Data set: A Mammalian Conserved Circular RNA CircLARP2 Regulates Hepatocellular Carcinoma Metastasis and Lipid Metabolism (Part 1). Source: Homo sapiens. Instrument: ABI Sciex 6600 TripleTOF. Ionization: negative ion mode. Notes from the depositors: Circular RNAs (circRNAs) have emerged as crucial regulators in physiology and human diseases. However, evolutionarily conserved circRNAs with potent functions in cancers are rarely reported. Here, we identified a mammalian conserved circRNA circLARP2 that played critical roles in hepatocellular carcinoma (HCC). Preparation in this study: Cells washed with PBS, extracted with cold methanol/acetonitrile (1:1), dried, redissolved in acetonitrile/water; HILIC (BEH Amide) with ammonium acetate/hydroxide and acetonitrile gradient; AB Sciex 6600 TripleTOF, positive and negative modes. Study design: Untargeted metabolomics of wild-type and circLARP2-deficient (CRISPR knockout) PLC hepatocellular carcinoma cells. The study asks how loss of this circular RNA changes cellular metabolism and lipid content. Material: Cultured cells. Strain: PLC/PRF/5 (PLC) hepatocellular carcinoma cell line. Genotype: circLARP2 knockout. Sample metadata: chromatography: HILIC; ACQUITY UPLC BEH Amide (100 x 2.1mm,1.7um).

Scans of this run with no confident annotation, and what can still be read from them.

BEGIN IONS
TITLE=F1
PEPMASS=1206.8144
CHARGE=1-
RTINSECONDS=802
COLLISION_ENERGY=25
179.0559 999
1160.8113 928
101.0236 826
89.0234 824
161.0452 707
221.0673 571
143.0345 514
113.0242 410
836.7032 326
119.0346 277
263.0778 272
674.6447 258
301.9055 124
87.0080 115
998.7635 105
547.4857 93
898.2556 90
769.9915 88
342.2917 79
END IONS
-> Best ion formula, uncertain: C63H116NO20-. This ion alone may not settle the call.
Peak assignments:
- 113.0242: C5H5O3-
- 119.0346: C4H7O4-
- 143.0345: C6H7O4-
- 161.0452: C6H9O5-
- 179.0559: C6H11O6-
- 221.0673: C8H13O7-
- 263.0778: C10H15O8-
- 836.7032: C50H94NO8-

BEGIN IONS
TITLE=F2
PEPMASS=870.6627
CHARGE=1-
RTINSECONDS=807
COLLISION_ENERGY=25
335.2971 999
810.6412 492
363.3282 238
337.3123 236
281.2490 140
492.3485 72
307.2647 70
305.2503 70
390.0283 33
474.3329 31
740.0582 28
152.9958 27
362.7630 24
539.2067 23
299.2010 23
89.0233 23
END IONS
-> Tentatively the lipid PC O-40:3 (C48H92NO7P, [M+HCOO]-). A better scan would help confirm this.
Peak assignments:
- 281.2490: C18H33O2-
- 305.2503: C20H33O2-
- 307.2647: C20H35O2-
- 335.2971: C22H39O2-
- 337.3123: C22H41O2-
- 363.3282: C24H43O2-
- 492.3485: C25H51NO6P-
- 810.6412: C47H89NO7P- (loss of C2H4O2)

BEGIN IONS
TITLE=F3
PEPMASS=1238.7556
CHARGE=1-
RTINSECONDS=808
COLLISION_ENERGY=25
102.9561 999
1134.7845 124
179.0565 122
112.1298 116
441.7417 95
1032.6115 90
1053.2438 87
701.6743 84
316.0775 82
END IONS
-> Best ion formula, uncertain: C61H114ClNNaO20-. This ion alone may not settle the call.

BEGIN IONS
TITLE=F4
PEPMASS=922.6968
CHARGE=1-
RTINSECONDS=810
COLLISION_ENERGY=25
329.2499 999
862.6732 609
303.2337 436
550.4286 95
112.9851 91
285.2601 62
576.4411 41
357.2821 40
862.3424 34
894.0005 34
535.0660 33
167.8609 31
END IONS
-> Tentatively the lipid PC O-44:5 (C52H96NO7P, [M+HCOO]-).
Peak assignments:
- 285.2601: C21H33-
- 303.2337: C20H31O2-
- 329.2499: C22H33O2-
- 576.4411: C31H63NO6P-
- 862.6732: C51H93NO7P- (loss of C2H4O2)

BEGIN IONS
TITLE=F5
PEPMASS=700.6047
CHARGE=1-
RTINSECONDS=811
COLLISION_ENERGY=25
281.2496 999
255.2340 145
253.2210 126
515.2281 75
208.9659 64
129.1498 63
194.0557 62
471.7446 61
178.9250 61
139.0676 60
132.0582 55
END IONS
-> Tentatively the lipid Cer 42:1;O3 (C42H83NO4, [M+Cl]-). This ion alone may not settle the call.
Peak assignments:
- 132.0582: C6H11ClN-
- 255.2340: C16H31O2-
- 281.2496: C18H33O2-

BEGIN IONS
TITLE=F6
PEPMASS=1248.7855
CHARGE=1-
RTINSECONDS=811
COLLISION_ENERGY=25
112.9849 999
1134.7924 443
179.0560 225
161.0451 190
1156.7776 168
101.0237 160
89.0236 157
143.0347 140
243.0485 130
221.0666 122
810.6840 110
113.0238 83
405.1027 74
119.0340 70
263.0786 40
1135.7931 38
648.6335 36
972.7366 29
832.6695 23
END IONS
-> Composition C62H115NNaO22-; not identified further. This ion alone may not settle the call.
Peak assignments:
- 113.0238: C5H5O3-
- 143.0347: C6H7O4-
- 161.0451: C6H9O5-
- 179.0560: C6H11O6-
- 221.0666: C8H13O7-
- 243.0485: C8H12NaO7-
- 405.1027: C14H22NaO12-
- 1156.7776: C62H110NO18- (loss of H5NaO4)

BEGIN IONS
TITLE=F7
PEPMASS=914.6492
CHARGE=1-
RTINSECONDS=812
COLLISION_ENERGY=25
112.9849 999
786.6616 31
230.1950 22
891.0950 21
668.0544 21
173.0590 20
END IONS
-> Best ion formula, uncertain: C48H94NNaO11P-. This ion alone may not settle the call.

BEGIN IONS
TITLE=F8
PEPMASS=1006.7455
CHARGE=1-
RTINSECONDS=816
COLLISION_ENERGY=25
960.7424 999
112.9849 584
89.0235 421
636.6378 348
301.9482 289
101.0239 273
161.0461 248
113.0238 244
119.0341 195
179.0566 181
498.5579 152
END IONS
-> Composition C54H104NO15-; not identified further.

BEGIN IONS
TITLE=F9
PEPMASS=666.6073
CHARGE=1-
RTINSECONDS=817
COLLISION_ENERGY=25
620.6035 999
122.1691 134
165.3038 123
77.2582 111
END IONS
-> Composition C41H80NO5-; not identified further. A better scan would help confirm this.

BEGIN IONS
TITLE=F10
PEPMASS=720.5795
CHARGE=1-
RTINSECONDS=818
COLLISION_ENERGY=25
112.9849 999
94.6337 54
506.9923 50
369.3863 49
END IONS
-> Lipid Cer 39:1;O2 (C39H77NO3, [M+CF3COO]-); chains and positions are not fixed. This ion alone may not settle the call.
Peak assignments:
- 112.9849: C2F3O2-

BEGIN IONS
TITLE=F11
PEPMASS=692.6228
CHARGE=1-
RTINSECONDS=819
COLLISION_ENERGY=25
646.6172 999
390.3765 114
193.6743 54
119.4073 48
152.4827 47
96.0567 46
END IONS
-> Composition C43H82NO5-; not identified further. Class: Sphingolipids.
Peak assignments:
- 390.3765: C26H48NO-
- 646.6172: C42H80NO3- (loss of CH2O2)

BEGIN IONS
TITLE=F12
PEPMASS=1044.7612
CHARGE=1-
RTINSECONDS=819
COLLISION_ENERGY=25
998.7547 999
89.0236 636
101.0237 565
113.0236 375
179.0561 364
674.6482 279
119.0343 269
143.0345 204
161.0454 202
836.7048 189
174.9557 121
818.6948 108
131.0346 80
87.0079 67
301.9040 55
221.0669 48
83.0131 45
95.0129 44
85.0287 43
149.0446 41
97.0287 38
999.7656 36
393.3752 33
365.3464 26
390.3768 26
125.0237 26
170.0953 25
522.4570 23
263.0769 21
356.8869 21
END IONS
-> Composition C57H106NO15-; not identified further.

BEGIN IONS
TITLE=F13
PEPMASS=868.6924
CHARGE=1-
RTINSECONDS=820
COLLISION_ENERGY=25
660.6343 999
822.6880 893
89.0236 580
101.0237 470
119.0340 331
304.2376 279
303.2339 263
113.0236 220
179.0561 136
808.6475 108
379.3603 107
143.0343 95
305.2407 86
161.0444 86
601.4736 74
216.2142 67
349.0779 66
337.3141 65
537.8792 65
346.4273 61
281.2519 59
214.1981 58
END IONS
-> Composition C50H94NO10-; not identified further.

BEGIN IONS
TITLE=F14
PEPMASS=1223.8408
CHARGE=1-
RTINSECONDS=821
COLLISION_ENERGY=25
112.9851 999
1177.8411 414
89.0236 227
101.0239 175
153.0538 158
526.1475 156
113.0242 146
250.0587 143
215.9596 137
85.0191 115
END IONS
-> Best ion formula, uncertain: C63H119N2O20-. Much of the strong signal is not assigned to this ion.

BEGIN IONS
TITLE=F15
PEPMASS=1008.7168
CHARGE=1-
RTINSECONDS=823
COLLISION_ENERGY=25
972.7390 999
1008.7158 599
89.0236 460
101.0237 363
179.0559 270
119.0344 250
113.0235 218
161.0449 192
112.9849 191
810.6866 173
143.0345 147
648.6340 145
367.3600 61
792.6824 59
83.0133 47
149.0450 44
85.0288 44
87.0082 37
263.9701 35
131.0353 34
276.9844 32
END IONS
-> Likely formula C54H103NO13 ([M+Cl]-, ion C54H103ClNO13-).
Peak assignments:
- 83.0133: C4H3O2-
- 85.0288: C4H5O2-
- 101.0237: C4H5O3-
- 119.0344: C4H7O4-
- 143.0345: C6H7O4-
- 179.0559: C6H11O6-
- 367.3600: C24H47O2-
- 792.6824: C53H91ClNO-
- 810.6866: C48H92NO8- (loss of C6H11ClO5)
- 972.7390: C54H102NO13- (loss of HCl)
- 1008.7158: C54H103ClNO13- precursor

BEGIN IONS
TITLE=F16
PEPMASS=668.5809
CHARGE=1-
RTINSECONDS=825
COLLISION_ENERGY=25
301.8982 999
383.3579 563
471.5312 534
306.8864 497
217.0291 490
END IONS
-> Likely inorganic or metal-containing ion.
